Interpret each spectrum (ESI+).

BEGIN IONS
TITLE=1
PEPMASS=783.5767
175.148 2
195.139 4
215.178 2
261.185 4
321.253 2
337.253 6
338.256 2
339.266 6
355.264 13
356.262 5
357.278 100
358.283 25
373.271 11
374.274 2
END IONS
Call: [M+H]+ of C48H78O8; a weak lead is CC(CCC(=O)O)C1CCC2C3C(O)CC4CC(OC(=O)CCC(C)C5CCC6C7C(O)CC8CC(O)CCC8(C)C7CC(O)C56C)CCC4(C)C3CCC12C or something close to it. Confidence 0.52. Retention time: 6.2 min.
Candidates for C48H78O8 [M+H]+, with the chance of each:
- CC(CCC(=O)O)C1CCC2C3C(O)CC4CC(OC(=O)CCC(C)C5CCC6C7C(O)CC8CC(O)CCC8(C)C7CC(O)C56C)CCC4(C)C3CCC12C (38%)
- CC(CCC(=O)OC1CCC2(C)C(C1)CC(O)C1C2CC(O)C2(C)C(C(C)CCC(=O)O)CCC12)C1CCC2C3CCC4CC(O)CCC4(C)C3CC(O)C12C (10%)
- CC(CCC(=O)OC1CCC2(C)C(C1)CC(O)C1C2CC(O)C2(C)C(C(C)CCC(=O)O)CCC12)C1CCC2C3C(O)CC4CC(O)CCC4(C)C3CCC12C (7%)
- something else (45%)
Fragment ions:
- 339.266: C24H35O+
- 355.264: C24H35O2+
- 357.278: C24H37O2+
- 373.271: C24H37O3+

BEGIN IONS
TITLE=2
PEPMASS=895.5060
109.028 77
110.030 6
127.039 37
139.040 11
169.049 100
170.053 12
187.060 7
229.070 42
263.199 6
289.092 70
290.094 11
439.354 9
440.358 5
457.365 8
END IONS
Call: Likely formula C47H74O16 ([M+H]+, ion C47H75O16+). Class: Prenol lipids. Confidence 0.80. Retention time: 6.2 min.
Fragment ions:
- 109.028: C6H5O2+
- 127.039: C6H7O3+
- 169.049: C8H9O4+
- 187.060: C8H11O5+
- 229.070: C10H13O6+
- 263.199: C17H27O2+
- 289.092: C12H17O8+
- 439.354: C30H47O2+
- 457.365: C30H49O3+

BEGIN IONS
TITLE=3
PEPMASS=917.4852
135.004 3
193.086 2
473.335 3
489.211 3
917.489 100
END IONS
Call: Best ion formula, uncertain: C47H74NaO16+. This scan alone may not settle the call. Confidence 0.74. Retention time: 6.2 min.
Fragment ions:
- 135.004: C5H4NaO3+
- 473.335: C31H46NaO2+
- 489.211: C26H33O9+
- 917.489: precursor

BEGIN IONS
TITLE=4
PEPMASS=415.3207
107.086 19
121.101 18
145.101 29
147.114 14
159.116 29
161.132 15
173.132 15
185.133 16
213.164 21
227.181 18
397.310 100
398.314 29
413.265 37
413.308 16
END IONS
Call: [M+H-2H2O]+ of C27H46O5; probably trihydroxycholestanoic acid, CC(CCCC(C)C1CCC2C3C(O)CC4CC(O)CCC4(C)C3CC(O)C12C)C(=O)O or a near isomer. Class: Steroids and steroid derivatives. Confidence 0.83. Retention time: 6.2 min.
Candidates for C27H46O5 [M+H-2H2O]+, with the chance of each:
- trihydroxycholestanoic acid, CC(CCCC(C)C1CCC2C3C(O)CC4CC(O)CCC4(C)C3CC(O)C12C)C(=O)O (21%)
- CC(CCCC(C)C1CC(O)C2C3C(O)CC4CC(O)CCC4(C)C3CCC12C)C(=O)O (6%)
- CCC1C(O)C2C(CC(O)C3(C)C(C(C)CC(C)C(=O)O)CCC23)C2(C)CCC(O)CC12 (4%)
- something else (69%)
Fragment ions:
- 107.086: C8H11+
- 121.101: C9H13+
- 145.101: C11H13+
- 159.116: C12H15+
- 161.132: C12H17+
- 173.132: C13H17+
- 397.310: C27H41O2+ (loss of H2O)

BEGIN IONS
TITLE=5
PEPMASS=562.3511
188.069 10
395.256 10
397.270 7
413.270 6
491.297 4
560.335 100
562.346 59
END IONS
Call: Composition C33H49NNaO5+; not identified further. Retention time: 6.4 min.

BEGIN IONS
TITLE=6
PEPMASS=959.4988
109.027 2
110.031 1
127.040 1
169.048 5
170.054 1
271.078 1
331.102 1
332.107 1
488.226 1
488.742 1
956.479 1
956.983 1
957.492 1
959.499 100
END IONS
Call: Composition C49H76NaO17+; not identified further. Another ion of the same compound would help confirm this. Retention time: 6.7 min.

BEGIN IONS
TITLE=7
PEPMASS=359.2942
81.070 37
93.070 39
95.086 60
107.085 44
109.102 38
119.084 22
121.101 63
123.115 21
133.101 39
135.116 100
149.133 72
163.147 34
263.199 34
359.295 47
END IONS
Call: [M+H-H2O]+ of C24H40O3; best candidate, uncertain: Lithocholic acid, CC(CCC(=O)O)C1CCC2C3CCC4CC(O)CCC4(C)C3CCC12C. Class: Steroids and steroid derivatives. Confidence 0.60. Retention time: 7.0 min.
Candidates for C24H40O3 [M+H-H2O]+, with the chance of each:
- Lithocholic acid, CC(CCC(=O)O)C1CCC2C3CCC4CC(O)CCC4(C)C3CCC12C (60%)
- CC(CCC(=O)O)C1CCC2C3CCC4CCCC(O)C4(C)C3CCC12C (4%)
- 7alpha-Hydroxy-5beta-cholan-24-oic Acid, CC(CCC(=O)O)C1CCC2C3C(O)CC4CCCCC4(C)C3CCC12C (3%)
- something else (33%)
Fragment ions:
- 81.070: C6H9+
- 93.070: C7H9+
- 95.086: C7H11+
- 107.085: C8H11+
- 119.084: C9H11+
- 121.101: C9H13+
- 133.101: C10H13+
- 135.116: C10H15+
- 149.133: C11H17+
- 163.147: C12H19+ (loss of C12H20O2)
- 263.199: C17H27O2+ (loss of C7H12)
- 359.295: precursor

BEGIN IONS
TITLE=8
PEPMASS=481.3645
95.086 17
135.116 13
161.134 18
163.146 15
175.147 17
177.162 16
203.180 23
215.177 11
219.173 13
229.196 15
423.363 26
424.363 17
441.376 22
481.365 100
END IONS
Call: Best ion formula, uncertain: C32H49O3+. May be an in-source fragment. Retention time: 7.3 min.

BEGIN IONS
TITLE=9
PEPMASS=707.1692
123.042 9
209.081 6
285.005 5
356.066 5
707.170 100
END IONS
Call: Reads as siloxane background ion. This scan alone may not settle the call. Confidence 0.93. Retention time: 9.6 min.

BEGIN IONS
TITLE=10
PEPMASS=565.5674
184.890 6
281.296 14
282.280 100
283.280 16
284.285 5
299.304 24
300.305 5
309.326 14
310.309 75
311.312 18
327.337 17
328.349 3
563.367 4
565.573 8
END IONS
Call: [M+H]+ of C36H72N2O2; probably N-[2-(hexadecanoylamino)ethyl]octadecanamide, CCCCCCCCCCCCCCCCCC(=O)NCCNC(=O)CCCCCCCCCCCCCCC or a near isomer. Class: Fatty Acyls. Confidence 0.73. Retention time: 9.8 min.
Candidates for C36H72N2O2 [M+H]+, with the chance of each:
- N-[2-(hexadecanoylamino)ethyl]octadecanamide, CCCCCCCCCCCCCCCCCC(=O)NCCNC(=O)CCCCCCCCCCCCCCC (73%)
- something else (27%)
Fragment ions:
- 282.280: C18H36NO+
- 299.304: C18H39N2O+
- 309.326: C20H41N2+
- 310.309: C20H40NO+
- 327.337: C20H43N2O+

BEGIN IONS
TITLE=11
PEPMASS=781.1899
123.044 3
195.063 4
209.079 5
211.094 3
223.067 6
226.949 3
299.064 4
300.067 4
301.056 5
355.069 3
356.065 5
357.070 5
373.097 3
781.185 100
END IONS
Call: Reads as siloxane background ion. This scan alone may not settle the call. Confidence 0.93. Retention time: 10.0 min.

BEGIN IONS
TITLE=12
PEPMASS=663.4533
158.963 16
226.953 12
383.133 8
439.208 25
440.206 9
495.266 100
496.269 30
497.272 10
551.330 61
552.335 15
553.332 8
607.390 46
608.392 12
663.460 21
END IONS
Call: [M+H]+ of C42H63O4P, probably Tris(2,4-di-tert-butylphenyl)phosphate, CC(C)(C)c1ccc(OP(=O)(Oc2ccc(C(C)(C)C)cc2C(C)(C)C)Oc2ccc(C(C)(C)C)cc2C(C)(C)C)c(C(C)(C)C)c1. Retention time: 11.4 min.

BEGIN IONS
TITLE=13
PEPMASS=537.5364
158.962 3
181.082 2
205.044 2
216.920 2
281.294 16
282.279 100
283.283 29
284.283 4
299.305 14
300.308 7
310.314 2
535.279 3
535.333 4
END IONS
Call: Likely formula C34H68N2O2 ([M+H]+, ion C34H69N2O2+). This scan alone may not settle the call. Confidence 0.72. Retention time: 11.5 min.
Candidates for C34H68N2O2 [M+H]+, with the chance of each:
- N-[2-(hexadecanoylamino)ethyl]hexadecanamide, CCCCCCCCCCCCCCCC(=O)NCCNC(=O)CCCCCCCCCCCCCCC (32%)
- 2-hexyl-N-[2-(2-hexyldecanoylamino)ethyl]decanamide, CCCCCCCCC(CCCCCC)C(=O)NCCNC(=O)C(CCCCCC)CCCCCCCC (5%)
- something else (63%)
Fragment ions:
- 281.294: C18H37N2+
- 282.279: C18H36NO+
- 299.305: C18H39N2O+

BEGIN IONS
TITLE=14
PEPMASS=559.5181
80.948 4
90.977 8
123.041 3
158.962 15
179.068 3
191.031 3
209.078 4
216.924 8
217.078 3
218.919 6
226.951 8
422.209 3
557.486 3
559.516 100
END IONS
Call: Reads as inorganic or metal-containing ion. Confidence 0.80. Retention time: 11.7 min.

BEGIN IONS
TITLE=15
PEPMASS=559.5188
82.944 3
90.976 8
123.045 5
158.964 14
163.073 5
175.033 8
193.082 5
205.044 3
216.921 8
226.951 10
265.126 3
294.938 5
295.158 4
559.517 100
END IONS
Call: Reads as inorganic or metal-containing ion. This scan alone may not settle the call. Confidence 0.78. Retention time: 11.8 min.

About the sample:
Source: Acinonyx jubatus
Instrument: maXis
Sample metadata: material: feces; time: Day 9; health: healthy; treatment: diet change to new meat diet; method: C18 positive ESI maXis
Study: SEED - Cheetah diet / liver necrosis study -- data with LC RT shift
